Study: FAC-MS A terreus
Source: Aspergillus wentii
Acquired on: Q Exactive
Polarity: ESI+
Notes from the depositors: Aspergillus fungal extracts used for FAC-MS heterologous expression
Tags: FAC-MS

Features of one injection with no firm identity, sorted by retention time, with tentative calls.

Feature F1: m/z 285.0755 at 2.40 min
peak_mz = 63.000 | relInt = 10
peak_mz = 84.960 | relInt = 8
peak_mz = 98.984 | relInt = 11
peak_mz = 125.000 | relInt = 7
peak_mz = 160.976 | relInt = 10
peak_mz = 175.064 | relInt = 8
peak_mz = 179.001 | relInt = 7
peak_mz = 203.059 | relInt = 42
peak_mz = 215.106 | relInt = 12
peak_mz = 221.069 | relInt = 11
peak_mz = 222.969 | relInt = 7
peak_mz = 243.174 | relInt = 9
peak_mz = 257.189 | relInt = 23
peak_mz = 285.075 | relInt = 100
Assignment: Likely calcium adduct ion: CaC8H18N2O5Na+. (p = 0.58)

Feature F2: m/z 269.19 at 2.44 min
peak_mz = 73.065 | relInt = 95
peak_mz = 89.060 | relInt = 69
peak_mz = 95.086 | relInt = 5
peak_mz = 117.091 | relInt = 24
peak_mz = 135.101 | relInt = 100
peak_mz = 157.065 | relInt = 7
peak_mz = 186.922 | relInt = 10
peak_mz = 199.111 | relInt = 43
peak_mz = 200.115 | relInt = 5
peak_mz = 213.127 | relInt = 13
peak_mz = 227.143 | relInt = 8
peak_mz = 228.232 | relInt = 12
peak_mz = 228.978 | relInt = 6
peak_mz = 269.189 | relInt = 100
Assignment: Possibly a dimer of the ion at 135.101. Small ions: 135.101 C6H15O3+, 95.086 C7H11+.

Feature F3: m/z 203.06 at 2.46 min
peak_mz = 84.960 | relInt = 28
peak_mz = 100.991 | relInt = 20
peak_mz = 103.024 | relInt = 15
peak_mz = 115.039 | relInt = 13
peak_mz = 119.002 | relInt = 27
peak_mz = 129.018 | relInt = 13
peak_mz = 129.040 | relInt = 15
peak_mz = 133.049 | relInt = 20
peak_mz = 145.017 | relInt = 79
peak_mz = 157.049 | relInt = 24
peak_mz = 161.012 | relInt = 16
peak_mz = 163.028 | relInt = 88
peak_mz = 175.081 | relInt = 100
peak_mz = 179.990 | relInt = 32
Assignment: Unassigned.

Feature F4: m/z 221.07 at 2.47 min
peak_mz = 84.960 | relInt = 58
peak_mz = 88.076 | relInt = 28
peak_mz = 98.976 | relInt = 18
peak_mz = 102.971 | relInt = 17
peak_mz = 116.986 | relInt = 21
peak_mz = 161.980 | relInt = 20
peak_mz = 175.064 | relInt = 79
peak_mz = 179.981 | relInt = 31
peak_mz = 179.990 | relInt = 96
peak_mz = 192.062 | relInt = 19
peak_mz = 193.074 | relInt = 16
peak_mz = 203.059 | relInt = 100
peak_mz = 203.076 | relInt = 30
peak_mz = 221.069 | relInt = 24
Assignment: Unknown.

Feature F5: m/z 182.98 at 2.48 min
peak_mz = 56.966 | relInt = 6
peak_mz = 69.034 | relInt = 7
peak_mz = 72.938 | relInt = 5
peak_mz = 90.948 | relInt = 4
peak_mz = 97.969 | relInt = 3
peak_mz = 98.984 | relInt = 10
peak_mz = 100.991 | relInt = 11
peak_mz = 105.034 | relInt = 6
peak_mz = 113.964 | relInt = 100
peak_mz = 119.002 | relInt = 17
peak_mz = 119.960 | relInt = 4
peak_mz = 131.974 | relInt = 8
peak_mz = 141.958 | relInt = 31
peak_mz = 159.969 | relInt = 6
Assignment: Reads as inorganic or metal-containing ion. (p = 0.80)

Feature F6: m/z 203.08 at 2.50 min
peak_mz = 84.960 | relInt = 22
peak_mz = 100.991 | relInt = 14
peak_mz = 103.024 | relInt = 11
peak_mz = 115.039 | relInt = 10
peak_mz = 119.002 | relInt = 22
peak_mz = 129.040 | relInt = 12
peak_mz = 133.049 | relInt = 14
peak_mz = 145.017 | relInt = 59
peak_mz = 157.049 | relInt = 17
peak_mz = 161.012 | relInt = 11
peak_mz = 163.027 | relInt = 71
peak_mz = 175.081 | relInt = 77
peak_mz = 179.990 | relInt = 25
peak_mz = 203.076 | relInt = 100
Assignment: Small ions: 157.049 C7H9O4+, 133.049 C5H9O4+.

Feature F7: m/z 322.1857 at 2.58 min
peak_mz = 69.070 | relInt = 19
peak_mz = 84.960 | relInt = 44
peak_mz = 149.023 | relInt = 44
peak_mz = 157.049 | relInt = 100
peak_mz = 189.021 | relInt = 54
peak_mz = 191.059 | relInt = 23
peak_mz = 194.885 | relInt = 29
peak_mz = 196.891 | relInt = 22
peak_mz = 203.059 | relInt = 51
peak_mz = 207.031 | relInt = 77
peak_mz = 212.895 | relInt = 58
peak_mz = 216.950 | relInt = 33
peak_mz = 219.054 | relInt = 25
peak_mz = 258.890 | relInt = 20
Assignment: No annotation.

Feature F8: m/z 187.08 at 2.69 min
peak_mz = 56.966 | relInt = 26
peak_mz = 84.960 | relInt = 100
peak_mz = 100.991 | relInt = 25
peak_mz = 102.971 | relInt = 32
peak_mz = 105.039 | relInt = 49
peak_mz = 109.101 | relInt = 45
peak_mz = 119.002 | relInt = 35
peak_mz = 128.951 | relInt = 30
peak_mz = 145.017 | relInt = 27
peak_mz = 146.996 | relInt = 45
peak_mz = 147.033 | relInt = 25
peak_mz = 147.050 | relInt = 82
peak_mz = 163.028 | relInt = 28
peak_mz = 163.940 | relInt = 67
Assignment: Small ions: 109.101 C8H13+.

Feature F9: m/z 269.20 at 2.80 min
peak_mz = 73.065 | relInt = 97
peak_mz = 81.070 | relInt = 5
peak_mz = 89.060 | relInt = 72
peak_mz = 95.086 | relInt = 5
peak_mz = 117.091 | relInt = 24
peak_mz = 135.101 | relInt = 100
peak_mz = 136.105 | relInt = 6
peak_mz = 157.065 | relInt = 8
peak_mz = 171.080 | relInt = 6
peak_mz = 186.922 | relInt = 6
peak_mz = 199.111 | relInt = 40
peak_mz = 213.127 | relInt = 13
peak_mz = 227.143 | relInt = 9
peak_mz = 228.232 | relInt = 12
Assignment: Possibly a dimer of the ion at 135.101.

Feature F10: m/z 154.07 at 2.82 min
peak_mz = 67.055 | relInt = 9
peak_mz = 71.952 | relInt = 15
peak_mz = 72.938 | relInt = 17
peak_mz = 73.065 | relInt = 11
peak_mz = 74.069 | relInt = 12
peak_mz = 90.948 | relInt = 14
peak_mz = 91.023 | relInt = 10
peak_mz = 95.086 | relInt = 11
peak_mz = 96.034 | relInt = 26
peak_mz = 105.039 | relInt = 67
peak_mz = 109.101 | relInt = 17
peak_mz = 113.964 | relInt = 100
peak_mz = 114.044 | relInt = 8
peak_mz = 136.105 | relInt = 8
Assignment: Small ions: 95.086 C7H11+.

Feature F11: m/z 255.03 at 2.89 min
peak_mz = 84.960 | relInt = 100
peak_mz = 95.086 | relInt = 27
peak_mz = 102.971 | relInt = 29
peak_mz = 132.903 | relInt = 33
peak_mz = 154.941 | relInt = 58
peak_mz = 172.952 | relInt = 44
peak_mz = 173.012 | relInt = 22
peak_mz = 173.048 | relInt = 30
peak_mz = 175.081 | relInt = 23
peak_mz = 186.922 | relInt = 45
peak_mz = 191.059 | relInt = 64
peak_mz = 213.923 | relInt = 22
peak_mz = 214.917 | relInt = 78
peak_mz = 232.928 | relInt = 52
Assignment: Not annotated.

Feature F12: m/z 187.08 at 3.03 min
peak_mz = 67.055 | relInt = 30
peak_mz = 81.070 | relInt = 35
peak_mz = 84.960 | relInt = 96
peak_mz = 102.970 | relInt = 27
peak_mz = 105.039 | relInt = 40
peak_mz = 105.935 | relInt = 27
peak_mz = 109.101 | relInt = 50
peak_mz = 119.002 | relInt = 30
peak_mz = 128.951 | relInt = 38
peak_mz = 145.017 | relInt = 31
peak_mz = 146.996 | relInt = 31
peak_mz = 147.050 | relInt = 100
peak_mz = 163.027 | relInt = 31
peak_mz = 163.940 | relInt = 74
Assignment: Small ions: 109.101 C8H13+.

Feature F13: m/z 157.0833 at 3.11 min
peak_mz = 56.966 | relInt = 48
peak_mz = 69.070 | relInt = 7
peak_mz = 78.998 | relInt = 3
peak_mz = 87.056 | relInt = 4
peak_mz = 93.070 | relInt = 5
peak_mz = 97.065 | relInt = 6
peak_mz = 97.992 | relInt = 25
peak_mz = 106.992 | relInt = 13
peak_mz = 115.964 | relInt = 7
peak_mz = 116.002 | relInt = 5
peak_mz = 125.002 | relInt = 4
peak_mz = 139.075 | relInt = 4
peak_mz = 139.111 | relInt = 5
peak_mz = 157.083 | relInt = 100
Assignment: No annotation.

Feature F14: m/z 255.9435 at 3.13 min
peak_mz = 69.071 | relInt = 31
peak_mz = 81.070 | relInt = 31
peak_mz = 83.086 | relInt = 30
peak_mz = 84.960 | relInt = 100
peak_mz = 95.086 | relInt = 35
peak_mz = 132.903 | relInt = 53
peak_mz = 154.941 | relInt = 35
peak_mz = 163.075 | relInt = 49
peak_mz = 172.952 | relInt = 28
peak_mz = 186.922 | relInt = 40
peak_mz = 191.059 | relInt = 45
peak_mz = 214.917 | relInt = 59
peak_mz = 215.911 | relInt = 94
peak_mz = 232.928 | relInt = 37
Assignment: Reads as inorganic or metal-containing ion. (p = 0.80)

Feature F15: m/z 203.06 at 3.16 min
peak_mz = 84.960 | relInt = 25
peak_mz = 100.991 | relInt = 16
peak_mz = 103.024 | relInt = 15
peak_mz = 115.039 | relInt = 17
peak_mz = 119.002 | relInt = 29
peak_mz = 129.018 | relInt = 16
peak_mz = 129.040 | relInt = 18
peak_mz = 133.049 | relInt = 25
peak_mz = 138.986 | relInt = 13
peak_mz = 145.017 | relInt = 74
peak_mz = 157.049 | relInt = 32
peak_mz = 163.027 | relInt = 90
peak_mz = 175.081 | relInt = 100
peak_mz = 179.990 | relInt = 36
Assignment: No annotation.

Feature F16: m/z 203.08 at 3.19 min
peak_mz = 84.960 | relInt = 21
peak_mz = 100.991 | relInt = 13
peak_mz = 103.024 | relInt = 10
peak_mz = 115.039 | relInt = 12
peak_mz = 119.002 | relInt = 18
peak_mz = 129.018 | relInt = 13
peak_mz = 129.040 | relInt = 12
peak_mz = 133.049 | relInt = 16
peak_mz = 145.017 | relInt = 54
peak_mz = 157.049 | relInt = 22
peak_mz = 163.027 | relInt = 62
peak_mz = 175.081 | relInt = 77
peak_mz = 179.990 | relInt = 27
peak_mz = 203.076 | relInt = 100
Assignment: Small ions: 157.049 C7H9O4+, 133.049 C5H9O4+, 129.018 C5H5O4+.

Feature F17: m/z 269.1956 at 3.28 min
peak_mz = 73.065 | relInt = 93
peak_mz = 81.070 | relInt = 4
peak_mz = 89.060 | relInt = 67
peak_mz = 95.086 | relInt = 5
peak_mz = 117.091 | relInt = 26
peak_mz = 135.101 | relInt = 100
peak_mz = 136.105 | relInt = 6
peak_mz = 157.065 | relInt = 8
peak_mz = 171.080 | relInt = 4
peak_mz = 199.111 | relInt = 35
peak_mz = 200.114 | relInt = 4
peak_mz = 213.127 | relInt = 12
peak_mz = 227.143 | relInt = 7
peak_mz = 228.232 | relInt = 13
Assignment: Possibly a dimer of the ion at 135.101. Small ions: 135.101 C6H15O3+.

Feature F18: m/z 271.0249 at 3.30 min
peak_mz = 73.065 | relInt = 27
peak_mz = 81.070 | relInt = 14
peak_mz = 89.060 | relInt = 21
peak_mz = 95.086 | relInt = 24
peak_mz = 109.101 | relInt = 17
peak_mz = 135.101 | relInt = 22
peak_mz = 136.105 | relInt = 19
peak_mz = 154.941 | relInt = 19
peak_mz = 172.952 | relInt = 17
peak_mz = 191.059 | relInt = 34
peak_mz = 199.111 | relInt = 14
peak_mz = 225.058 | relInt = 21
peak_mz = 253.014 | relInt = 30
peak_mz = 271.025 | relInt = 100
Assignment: No confident match or formula.

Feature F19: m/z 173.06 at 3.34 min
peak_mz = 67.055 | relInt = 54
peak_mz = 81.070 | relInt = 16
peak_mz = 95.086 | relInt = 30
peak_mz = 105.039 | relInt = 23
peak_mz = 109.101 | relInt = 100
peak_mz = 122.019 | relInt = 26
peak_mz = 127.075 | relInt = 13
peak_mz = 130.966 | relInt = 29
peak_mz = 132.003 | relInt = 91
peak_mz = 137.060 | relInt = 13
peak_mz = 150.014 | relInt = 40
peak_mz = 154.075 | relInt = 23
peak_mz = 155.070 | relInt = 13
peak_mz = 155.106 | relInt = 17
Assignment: Small ions: 95.086 C7H11+.

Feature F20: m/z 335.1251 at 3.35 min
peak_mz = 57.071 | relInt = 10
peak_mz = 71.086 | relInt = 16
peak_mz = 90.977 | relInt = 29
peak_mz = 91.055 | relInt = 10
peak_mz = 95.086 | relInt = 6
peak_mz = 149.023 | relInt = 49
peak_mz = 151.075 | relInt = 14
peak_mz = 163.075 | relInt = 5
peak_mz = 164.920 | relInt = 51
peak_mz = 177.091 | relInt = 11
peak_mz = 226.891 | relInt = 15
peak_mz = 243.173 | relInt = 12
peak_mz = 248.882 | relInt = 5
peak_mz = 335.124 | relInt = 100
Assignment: Small ions: 95.086 C7H11+, 91.055 C7H7+. Commonly read as 91.055 (benzyl or tropylium), though other structures fit.

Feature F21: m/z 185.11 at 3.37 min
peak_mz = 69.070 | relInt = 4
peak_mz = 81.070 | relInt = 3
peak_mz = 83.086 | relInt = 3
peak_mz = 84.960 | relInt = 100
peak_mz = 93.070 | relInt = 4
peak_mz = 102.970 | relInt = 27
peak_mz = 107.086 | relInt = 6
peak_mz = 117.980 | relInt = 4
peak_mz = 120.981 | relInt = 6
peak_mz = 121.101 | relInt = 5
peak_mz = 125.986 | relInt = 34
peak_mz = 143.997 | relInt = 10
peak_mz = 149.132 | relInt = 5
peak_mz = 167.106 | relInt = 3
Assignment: Small ions: 107.086 C8H11+.

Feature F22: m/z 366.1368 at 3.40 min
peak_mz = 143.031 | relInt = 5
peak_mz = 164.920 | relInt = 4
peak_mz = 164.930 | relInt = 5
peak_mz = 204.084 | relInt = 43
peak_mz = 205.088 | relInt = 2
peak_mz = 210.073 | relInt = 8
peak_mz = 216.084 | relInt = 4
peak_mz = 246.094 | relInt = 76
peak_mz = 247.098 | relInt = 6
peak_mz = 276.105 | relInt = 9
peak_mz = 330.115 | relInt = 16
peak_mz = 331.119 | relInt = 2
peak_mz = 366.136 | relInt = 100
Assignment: Not annotated.

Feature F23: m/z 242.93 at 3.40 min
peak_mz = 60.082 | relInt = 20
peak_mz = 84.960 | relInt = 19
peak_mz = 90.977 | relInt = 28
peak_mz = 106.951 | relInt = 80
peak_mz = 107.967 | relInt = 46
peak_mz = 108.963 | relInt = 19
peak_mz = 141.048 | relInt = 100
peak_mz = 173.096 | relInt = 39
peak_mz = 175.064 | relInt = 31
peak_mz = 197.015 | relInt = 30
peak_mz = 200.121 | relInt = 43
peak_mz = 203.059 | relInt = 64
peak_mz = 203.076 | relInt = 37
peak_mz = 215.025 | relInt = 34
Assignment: No annotation.

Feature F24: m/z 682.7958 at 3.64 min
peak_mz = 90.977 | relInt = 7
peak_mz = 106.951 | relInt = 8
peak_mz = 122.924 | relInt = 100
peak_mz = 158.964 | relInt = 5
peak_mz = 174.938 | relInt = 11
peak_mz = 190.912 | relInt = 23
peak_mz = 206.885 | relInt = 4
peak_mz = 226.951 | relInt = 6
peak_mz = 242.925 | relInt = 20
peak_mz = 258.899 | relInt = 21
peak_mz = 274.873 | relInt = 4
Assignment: Reads as inorganic or metal-containing ion. (p = 0.80)

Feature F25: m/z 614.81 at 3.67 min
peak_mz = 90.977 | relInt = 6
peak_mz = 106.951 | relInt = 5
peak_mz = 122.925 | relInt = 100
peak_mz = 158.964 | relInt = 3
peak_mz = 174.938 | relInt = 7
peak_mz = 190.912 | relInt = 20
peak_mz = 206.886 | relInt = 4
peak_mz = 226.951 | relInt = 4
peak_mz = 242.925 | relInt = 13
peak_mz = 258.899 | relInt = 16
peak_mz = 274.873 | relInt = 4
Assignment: Reads as inorganic or metal-containing ion. (p = 0.80)

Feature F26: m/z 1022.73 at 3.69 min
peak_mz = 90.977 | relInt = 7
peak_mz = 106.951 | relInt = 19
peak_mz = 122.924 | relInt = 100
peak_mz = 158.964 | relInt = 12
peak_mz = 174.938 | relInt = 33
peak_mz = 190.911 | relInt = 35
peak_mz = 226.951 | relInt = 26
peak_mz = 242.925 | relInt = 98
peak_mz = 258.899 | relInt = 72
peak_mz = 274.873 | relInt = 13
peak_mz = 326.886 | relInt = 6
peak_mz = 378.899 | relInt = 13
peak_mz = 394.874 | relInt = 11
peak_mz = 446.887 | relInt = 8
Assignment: Likely salt cluster ion: C12H4O14Cl2F18Na7K2+. (p = 0.58)

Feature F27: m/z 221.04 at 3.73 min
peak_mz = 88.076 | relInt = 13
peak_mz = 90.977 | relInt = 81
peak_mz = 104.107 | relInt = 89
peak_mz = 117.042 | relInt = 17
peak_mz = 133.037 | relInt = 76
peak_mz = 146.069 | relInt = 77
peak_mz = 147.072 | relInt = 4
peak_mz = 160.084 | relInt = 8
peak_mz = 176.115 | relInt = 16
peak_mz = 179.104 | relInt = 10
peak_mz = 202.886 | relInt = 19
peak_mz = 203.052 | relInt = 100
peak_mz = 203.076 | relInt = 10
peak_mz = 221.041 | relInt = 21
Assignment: Not annotated.

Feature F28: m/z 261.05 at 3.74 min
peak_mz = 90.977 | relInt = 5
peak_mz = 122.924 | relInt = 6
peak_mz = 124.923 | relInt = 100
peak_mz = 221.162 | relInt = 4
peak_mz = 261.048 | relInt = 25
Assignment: Reads as inorganic or metal-containing ion. (p = 0.80)

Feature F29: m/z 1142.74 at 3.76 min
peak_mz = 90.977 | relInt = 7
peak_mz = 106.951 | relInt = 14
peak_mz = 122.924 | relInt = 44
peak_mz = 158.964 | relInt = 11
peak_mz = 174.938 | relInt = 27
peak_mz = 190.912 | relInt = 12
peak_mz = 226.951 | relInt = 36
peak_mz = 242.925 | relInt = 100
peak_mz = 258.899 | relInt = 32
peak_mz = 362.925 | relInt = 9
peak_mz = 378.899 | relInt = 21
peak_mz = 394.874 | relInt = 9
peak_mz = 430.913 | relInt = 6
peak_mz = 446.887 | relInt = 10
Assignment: Likely salt cluster ion: C16H16O32Na15K2+. (p = 0.82)
